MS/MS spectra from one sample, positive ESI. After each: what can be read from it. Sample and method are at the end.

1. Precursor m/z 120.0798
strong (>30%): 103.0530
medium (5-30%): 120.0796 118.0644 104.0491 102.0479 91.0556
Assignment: Ion formula probably C8H10N+. A better scan would help confirm this. Estimated probability 0.52. RT 0.5 min.
Annotated peaks: 103.0530: C8H7+ loss of NH3 | 104.0491: C7H6N+ loss of CH4 | 120.0796: C8H10N+ (precursor)

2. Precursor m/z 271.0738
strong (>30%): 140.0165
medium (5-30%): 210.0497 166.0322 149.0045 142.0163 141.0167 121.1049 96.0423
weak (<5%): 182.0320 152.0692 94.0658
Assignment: Likely 3-(Cystein-S-yl)paracetamol, CC(=O)Nc1ccc(O)c(SCC(N)C(=O)O)c1 (C11H14N2O4S, [M+H]+). Likely class: Carboxylic acids and derivatives. Estimated probability 0.73. RT 0.5 min.
Chance of each structure for C11H14N2O4S [M+H]+: 3-(Cystein-S-yl)paracetamol, CC(=O)Nc1ccc(O)c(SCC(N)C(=O)O)c1 (73%) | not listed (27%)
Annotated peaks: 140.0165: C6H6NOS+ | 142.0163: C2H8NO4S+ | 149.0045: C8H5OS+ | 152.0692: C8H10NO2+ from *c1cc(NC(C)=O)ccc1O | 166.0322: C8H8NOS+

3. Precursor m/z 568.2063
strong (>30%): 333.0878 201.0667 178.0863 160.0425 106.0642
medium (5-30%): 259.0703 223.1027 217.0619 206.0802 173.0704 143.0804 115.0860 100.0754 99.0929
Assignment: Ion formula probably C24H34N5O9S+. Estimated probability 0.55. RT 3.4 min.
Annotated peaks: 100.0754: C5H10NO+ | 106.0642: C7H8N+ | 115.0860: C5H11N2O+ | 143.0804: C6H11N2O2+ | 160.0425: C6H10NO2S+ | 173.0704: C10H9N2O+ | 178.0863: C10H12NO2+ | 201.0667: C6H11N5OS+• | 206.0802: C11H12NO3+ | 223.1027: C6H15N4O5+

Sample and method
Organism or sample type: Homo sapiens
MS platform: maXis
Study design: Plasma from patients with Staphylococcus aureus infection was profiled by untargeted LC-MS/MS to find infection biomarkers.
Run details: material: plasma
Project: S aureus infection biomarkers
